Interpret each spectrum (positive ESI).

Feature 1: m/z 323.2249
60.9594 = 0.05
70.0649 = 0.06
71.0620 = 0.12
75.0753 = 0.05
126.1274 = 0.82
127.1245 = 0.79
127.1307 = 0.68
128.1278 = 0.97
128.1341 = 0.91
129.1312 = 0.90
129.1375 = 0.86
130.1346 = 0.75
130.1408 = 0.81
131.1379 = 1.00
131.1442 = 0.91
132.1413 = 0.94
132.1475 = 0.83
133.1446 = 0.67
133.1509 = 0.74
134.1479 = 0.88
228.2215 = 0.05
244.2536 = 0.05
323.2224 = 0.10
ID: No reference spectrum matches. Formula: undetermined. Fragments with one fitting formula: 133.1446 C5H17N4+, 126.1274 C8H16N+, 70.0649 C4H8N+. Retention time: 523 s. Energy setting: 35.

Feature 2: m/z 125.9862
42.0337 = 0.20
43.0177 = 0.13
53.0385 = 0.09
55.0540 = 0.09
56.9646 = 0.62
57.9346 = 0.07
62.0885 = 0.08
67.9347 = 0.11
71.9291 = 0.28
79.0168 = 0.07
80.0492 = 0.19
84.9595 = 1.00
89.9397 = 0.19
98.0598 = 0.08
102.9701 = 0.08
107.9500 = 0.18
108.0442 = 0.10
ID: Reads as inorganic or metal-containing ion. Retention time: 496 s. Energy setting: 35.

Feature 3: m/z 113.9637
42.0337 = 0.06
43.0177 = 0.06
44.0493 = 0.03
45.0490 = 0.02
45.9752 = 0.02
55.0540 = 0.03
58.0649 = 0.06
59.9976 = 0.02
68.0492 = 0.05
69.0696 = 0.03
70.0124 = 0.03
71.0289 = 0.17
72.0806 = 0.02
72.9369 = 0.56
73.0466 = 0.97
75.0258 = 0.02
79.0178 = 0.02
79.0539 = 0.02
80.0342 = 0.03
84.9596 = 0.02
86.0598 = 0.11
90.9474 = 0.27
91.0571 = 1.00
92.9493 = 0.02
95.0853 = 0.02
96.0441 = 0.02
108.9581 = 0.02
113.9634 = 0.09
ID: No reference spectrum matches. Formula: undetermined. Retention time: 498 s. Energy setting: 20.

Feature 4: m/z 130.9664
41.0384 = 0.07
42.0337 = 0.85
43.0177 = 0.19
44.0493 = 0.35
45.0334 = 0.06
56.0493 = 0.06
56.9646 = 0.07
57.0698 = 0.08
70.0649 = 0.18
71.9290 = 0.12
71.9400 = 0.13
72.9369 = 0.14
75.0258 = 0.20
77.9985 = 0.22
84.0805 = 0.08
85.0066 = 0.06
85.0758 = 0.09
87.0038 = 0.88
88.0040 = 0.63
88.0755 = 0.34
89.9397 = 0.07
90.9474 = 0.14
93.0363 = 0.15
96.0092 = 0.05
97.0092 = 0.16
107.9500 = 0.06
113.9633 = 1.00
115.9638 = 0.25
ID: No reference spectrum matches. Formula: undetermined. Retention time: 519 s. Energy setting: 35.

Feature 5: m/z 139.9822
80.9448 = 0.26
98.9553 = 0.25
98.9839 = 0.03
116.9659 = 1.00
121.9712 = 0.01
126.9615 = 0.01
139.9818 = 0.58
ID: Reads as inorganic or metal-containing ion. Retention time: 485 s. Energy setting: 20.

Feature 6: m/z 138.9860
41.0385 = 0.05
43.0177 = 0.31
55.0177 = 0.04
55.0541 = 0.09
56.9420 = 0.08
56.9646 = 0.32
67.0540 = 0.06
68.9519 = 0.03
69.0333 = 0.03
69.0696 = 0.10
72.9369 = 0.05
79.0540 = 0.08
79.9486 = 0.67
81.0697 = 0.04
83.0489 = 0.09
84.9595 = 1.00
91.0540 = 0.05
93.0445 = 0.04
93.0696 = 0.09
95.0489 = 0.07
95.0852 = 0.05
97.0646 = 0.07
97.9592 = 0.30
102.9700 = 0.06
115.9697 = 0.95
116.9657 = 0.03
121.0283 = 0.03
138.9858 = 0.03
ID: Reads as inorganic or metal-containing ion. Retention time: 489 s. Energy setting: 35.

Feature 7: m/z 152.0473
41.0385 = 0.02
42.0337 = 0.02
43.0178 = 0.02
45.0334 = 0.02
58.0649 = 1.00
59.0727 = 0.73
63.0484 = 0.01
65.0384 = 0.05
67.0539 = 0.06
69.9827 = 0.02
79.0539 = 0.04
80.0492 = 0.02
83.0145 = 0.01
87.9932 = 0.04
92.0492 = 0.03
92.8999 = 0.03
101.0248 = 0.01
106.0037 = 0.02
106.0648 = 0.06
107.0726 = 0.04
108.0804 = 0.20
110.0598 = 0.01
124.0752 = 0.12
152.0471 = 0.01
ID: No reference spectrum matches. Formula candidates: C5H11ClNO2+, score 0.33; C4H11NO3P+, score 0.10. Fragments with one fitting formula: 58.0649 C3H8N+. The spectrum may be mixed. Retention time: 508 s. Energy setting: 45.

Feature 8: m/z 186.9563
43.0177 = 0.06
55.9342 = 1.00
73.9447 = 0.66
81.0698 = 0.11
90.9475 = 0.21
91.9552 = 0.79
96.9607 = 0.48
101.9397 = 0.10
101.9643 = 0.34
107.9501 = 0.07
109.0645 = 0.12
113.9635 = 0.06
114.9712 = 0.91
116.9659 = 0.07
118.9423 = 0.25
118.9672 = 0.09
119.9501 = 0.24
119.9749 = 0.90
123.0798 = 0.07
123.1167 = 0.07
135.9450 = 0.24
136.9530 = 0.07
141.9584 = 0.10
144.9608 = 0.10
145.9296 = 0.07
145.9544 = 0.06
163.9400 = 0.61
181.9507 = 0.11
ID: Reads as inorganic or metal-containing ion. Retention time: 482 s. Energy setting: 20.

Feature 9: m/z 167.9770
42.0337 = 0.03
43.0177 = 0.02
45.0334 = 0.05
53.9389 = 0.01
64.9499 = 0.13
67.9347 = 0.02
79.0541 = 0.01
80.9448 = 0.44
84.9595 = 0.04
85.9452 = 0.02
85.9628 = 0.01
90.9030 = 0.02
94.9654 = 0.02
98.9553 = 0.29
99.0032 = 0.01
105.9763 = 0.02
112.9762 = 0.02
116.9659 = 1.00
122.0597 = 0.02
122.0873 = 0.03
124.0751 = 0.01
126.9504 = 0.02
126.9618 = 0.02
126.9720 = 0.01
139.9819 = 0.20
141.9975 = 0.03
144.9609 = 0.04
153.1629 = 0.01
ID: Reads as inorganic or metal-containing ion. Retention time: 499 s. Energy setting: 35.

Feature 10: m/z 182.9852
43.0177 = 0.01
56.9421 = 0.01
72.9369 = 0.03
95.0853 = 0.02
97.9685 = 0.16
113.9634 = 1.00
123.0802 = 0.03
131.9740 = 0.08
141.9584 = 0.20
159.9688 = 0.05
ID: Reads as inorganic or metal-containing ion. Retention time: 498 s. Energy setting: 20.

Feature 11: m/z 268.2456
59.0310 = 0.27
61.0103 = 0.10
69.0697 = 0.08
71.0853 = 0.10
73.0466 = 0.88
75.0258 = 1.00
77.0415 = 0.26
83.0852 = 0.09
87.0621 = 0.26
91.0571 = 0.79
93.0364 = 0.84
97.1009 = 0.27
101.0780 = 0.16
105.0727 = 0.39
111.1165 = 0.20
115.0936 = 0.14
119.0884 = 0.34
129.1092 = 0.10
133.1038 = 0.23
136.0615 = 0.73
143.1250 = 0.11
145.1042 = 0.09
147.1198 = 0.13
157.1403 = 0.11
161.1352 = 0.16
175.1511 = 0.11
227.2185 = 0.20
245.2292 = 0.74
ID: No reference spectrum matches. Formula: undetermined. Retention time: 495 s. Energy setting: 20.

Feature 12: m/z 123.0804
40.9871 = 0.06
41.0384 = 0.10 [C3H5+ loss of C5H6O]
42.0337 = 0.23
43.0177 = 1.00 [C2H3O+ loss of C6H8]
53.0384 = 0.08 [C4H5+ loss of C4H6O]
55.0178 = 0.03
55.0540 = 0.25 [C4H7+ loss of C4H4O]
56.9646 = 0.38
57.0333 = 0.02
65.0385 = 0.04
67.0540 = 0.44 [C5H7+ loss of C3H4O]
69.0332 = 0.03
77.0384 = 0.05 [C6H5+ loss of C2H6O]
78.0336 = 0.02
79.0540 = 0.18 [C6H7+ loss of C2H4O]
80.0492 = 0.36
81.0696 = 0.17 [C6H9+ loss of C2H2O]
91.0539 = 0.03
93.0696 = 0.06 [C7H9+ loss of CH2O]
95.0488 = 0.15 [C6H7O+ loss of C2H4]
95.0852 = 0.07 [C7H11+ loss of CO]
96.0441 = 0.08
103.0541 = 0.02
105.0444 = 0.04
105.0696 = 0.07 [C8H9+ loss of H2O]
107.0489 = 0.05 [C7H7O+ loss of CH4]
108.0566 = 0.09
123.0801 = 0.57 [C8H11O+ (precursor)]
ID: Likely formula C8H10O ([M+H]+, ion C8H11O+). Retention time: 500 s. Energy setting: 45.

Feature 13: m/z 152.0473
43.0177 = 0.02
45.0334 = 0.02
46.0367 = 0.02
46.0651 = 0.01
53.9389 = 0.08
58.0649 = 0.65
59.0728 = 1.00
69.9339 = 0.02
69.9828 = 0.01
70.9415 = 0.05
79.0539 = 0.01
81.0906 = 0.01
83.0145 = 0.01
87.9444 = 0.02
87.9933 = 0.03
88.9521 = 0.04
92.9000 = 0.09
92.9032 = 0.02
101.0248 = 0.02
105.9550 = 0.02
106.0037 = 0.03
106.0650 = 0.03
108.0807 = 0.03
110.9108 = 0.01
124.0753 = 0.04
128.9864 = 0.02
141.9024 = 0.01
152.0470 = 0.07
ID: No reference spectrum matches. Formula candidates: C5H11ClNO2+, score 0.32; C4H11NO3P+, score 0.10. Fragments with one fitting formula: 58.0649 C3H8N+. Retention time: 479 s. Energy setting: 35.

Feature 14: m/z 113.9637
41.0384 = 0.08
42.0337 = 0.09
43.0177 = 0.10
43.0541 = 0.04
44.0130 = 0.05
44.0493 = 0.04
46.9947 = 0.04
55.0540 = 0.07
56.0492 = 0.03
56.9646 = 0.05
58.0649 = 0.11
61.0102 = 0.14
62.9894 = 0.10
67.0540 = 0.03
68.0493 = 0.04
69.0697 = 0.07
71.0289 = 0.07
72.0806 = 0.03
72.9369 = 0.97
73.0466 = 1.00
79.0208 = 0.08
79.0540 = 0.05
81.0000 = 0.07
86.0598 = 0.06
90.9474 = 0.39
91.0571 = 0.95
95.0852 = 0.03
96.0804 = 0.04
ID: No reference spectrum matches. Formula: undetermined. Retention time: 493 s. Energy setting: 35.

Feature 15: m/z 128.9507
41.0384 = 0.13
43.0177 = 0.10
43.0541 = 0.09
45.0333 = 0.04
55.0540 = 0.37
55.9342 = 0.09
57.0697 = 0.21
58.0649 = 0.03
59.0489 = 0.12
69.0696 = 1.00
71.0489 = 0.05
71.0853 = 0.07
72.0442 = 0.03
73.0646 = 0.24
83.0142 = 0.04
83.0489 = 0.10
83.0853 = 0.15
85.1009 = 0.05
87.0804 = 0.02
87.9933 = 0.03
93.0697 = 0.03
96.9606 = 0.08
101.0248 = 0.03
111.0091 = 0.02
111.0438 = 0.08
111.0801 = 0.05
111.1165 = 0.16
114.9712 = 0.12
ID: Best ion formula, uncertain: C2H3Cl2O2+. The call may need more than this one scan. Much of the strong signal is not assigned to this ion. Retention time: 475 s. Energy setting: 20.

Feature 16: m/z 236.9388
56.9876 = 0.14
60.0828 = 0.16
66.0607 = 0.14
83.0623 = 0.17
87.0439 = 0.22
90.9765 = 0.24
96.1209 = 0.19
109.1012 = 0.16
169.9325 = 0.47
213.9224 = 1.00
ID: Reads as inorganic or metal-containing ion. This scan alone may not settle the call. Retention time: 487 s. Energy setting: 20.

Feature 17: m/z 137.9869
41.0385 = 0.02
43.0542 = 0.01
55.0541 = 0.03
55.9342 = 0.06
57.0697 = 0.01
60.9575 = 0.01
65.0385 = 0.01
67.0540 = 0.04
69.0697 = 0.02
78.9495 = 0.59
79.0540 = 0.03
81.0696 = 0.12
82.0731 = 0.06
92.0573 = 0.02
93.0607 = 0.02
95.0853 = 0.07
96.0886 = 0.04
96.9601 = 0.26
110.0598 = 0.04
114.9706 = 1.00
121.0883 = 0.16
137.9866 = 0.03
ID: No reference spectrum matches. Formula: undetermined. Retention time: 495 s. Energy setting: 35.

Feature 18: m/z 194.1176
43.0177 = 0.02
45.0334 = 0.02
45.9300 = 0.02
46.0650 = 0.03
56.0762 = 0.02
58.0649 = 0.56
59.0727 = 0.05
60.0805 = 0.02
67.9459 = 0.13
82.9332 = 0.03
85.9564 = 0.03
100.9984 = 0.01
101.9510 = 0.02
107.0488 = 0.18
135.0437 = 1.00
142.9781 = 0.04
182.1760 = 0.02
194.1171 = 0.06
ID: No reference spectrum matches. Formula: undetermined. Precursor loses C3H9N to 135.0437. Fragments with one fitting formula: 107.0488 C7H7O+, 58.0649 C3H8N+. Retention time: 502 s. Energy setting: 35.

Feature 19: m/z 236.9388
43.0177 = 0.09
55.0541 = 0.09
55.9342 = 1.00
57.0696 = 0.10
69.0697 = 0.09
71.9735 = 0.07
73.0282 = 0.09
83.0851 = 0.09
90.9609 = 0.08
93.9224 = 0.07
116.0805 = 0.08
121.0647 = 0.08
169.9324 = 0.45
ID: Reads as inorganic or metal-containing ion. Retention time: 513 s. Energy setting: 35.

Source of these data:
Species: Homo sapiens
Instrument: Thermo Orbitrap Fusion Lumos Tribrid
Material: CAR-T cells
Method: reversed-phase positive mode
Health: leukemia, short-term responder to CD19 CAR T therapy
Treatment: rapamycin (mTOR inhibitor)
Sample metadata: outcome: Short term responders
Project: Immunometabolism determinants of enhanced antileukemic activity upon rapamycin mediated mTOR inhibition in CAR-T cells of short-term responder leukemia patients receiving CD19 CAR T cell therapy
